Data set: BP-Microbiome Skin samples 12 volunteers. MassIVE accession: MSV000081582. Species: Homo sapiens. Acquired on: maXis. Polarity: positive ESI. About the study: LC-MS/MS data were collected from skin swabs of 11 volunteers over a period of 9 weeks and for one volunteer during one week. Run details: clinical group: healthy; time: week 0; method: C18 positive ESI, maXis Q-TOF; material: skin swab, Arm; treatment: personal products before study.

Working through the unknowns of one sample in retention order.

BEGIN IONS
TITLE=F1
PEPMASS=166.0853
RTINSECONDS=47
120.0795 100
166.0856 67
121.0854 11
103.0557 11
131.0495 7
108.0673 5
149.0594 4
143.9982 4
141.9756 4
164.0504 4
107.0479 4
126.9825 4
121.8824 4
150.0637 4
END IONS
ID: Likely Phenylalanine, NC(Cc1ccccc1)C(=O)O (C9H11NO2, [M+H]+). This scan alone may not settle the call.
Structure candidates for C9H11NO2 [M+H]+, most likely first: 0.71 Phenylalanine, NC(Cc1ccccc1)C(=O)O; 0.29 not listed
Fragment ions: 120.0795 = C8H10N+ phenylalanine immonium; 131.0495 = C9H7O+ (loss of H2O + NH3); 149.0594 = C9H9O2+ (loss of NH3); 166.0856 = C9H12NO2+ precursor

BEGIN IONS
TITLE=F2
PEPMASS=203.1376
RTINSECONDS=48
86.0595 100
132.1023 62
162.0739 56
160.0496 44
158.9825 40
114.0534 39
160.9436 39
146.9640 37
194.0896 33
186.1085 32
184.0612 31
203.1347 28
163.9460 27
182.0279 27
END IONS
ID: Tentative composition C9H19N2O3+. This scan alone may not settle the call. Some main peaks are unassigned, so the spectrum may be mixed.

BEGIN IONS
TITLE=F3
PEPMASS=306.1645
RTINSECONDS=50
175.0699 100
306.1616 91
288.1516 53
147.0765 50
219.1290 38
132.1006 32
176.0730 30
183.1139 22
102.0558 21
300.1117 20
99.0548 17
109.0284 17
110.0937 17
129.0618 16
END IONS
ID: Mass differences fit H2O to 288.1516. Low-mass fragments fit 102.0558 C4H8NO2+. Formula: undetermined. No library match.

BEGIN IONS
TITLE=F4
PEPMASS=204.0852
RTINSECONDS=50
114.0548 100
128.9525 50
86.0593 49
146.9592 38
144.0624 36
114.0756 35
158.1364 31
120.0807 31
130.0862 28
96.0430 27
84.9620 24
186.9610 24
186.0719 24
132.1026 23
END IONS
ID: Tentative composition C8H14NO5+. This spectrum alone may not be enough to confirm it. Some main peaks are unassigned, so the spectrum may be mixed.

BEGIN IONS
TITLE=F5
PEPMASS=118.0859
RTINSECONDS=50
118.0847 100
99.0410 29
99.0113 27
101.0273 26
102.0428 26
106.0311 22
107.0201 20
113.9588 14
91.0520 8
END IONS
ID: Tentative composition C5H12NO2+. Some main peaks are unassigned, so the spectrum may be mixed.

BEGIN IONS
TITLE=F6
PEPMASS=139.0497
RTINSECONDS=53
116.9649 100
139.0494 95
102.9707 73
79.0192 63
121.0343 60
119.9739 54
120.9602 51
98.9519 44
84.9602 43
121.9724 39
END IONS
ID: Tentative composition C6H7N2O2+. Some main peaks are unassigned, so the spectrum may be mixed.

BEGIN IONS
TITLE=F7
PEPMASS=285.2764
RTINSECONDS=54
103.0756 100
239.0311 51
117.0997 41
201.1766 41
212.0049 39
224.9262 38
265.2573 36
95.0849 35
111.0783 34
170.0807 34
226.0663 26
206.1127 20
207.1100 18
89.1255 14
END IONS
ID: Tentative composition C18H37O2+. This scan alone may not settle the call. Some main peaks are unassigned, so the spectrum may be mixed.

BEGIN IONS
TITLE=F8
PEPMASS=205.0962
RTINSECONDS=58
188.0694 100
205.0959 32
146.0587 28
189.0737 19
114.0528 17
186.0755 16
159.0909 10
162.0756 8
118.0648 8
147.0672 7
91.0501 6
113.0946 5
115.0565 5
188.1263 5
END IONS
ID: Likely Tryptophan, NC(Cc1c[nH]c2ccccc12)C(=O)O (C11H12N2O2, [M+H]+). This scan alone may not settle the call.
Structure candidates for C11H12N2O2 [M+H]+, most likely first: 0.78 Tryptophan, NC(Cc1c[nH]c2ccccc12)C(=O)O; 0.22 not listed
Fragment ions: 91.0501 = C2H7N2O2+; 118.0648 = C8H8N+ (*c1c[nH]c2ccccc12); 146.0587 = C9H8NO+ (loss of C2H5NO); 159.0909 = C10H11N2+ tryptophan immonium; 188.0694 = C11H10NO2+ (loss of NH3); 205.0959 = C11H13N2O2+ precursor

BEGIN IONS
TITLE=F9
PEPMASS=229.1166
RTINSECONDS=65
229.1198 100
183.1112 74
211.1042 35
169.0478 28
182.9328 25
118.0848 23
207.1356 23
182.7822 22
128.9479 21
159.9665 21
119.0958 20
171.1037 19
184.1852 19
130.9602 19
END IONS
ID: Tentative composition C10H17N2O4+. This scan alone may not settle the call. Some main peaks are unassigned, so the spectrum may be mixed.

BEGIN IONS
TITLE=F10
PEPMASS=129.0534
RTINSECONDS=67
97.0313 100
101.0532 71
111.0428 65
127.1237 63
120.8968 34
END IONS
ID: Tentative composition C6H9O3+. Another ion of the same compound would help confirm this. Some main peaks are unassigned, so the spectrum may be mixed.

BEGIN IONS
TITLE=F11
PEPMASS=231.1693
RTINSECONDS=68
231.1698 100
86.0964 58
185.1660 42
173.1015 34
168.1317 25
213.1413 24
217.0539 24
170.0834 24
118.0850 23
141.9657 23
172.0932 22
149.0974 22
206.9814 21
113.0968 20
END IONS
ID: Low-mass fragments fit 118.0850 C5H12NO2+, 86.0964 C5H12N+. Formula: undetermined. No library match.

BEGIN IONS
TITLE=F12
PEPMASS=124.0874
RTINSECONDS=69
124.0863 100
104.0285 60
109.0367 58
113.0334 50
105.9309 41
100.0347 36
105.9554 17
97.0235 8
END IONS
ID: Tentative composition C6H10N3+. This scan alone may not settle the call.

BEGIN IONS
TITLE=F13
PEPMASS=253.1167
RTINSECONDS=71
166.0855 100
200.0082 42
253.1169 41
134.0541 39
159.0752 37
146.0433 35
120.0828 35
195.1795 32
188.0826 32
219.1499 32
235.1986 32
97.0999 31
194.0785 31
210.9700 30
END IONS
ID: Tentative composition C12H17N2O4+. This scan alone may not settle the call. Some main peaks are unassigned, so the spectrum may be mixed.

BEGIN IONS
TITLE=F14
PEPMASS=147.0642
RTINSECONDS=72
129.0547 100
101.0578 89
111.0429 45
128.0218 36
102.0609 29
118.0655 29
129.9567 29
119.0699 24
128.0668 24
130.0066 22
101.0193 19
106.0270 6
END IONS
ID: Mass differences fit CO to 119.0699, 2 H2O to 111.0429, CH2O2 to 101.0578. Low-mass fragments fit 119.0699 C5H11O3+. Formula: undetermined. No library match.

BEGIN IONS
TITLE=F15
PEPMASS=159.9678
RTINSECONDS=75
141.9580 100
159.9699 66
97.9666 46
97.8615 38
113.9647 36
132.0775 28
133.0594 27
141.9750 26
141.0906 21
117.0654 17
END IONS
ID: Reads as inorganic or metal-containing ion. This scan alone may not settle the call.

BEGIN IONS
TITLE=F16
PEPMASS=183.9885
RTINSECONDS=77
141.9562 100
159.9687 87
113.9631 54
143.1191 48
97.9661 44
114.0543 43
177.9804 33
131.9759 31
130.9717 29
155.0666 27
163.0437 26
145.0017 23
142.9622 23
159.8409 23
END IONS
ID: Reads as inorganic or metal-containing ion. This scan alone may not settle the call.

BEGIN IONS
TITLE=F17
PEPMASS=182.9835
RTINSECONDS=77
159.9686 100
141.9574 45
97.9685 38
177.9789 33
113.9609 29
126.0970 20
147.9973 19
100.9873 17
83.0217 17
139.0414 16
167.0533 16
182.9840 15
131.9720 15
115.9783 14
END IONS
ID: Reads as inorganic or metal-containing ion. This scan alone may not settle the call.

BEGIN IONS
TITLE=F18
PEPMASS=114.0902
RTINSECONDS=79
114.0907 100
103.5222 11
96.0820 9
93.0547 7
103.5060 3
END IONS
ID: Composition C6H12NO+; not identified further. This scan alone may not settle the call.

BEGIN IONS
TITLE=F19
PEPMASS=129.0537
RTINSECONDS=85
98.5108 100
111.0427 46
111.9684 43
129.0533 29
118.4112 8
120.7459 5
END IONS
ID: Tentative composition C6H9O3+. This scan alone may not settle the call. Some main peaks are unassigned, so the spectrum may be mixed.

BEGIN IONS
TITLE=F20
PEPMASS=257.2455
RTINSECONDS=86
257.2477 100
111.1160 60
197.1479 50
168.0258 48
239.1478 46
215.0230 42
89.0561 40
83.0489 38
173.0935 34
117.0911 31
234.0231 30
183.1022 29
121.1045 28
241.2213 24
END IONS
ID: Tentative composition C16H33O2+. This scan alone may not settle the call. Some main peaks are unassigned, so the spectrum may be mixed.

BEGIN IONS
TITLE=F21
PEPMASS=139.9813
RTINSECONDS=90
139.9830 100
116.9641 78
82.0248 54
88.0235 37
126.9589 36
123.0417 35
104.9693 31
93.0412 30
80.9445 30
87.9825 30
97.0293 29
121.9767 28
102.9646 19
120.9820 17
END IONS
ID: Reads as inorganic or metal-containing ion. This scan alone may not settle the call.

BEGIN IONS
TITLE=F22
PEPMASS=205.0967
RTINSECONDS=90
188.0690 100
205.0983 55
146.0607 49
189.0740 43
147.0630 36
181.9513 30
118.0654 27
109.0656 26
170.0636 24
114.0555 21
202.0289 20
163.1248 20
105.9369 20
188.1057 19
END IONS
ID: Composition C11H13N2O2+; not identified further.

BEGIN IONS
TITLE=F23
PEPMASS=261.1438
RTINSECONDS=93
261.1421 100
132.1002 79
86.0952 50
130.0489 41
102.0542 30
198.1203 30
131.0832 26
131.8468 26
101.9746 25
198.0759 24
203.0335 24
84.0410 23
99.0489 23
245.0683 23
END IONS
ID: C11H21N2O5+; most likely C11H20N2O5 as [M+H]+. No structure assigned.

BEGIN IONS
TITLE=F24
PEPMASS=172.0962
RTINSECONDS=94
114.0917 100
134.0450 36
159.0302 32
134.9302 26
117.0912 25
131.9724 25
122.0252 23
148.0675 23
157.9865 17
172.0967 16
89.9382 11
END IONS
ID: Tentative composition C8H14NO3+.

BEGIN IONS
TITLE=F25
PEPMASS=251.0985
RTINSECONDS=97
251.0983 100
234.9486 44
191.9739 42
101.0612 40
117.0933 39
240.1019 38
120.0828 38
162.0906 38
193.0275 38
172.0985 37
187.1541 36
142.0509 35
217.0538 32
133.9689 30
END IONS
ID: Tentative composition C10H16N2NaO4+. Another ion of the same compound would help confirm this.

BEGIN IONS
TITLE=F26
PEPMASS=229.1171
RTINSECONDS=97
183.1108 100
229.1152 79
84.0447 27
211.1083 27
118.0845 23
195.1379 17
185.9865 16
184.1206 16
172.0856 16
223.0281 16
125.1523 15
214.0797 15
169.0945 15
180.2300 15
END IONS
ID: Mass differences fit CH2O2 to 183.1108, C2H4O2 to 169.0945. Low-mass fragments fit 84.0447 C4H6NO+. Formula: undetermined. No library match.

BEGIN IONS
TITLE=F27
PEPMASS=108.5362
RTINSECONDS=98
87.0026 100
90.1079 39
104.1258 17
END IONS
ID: Reads as inorganic or metal-containing ion. This scan alone may not settle the call.

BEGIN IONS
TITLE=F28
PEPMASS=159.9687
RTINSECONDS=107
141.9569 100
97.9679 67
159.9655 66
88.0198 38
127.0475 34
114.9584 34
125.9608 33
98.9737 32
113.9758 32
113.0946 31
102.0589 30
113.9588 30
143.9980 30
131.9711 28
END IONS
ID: Mass differences fit H2O to 141.9569. Formula: undetermined. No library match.

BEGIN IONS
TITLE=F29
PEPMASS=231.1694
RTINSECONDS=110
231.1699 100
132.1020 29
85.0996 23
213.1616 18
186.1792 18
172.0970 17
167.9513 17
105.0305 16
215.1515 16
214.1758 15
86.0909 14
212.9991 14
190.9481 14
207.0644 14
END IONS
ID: Mass differences fit C3H9N to 172.0970. Formula: undetermined. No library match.
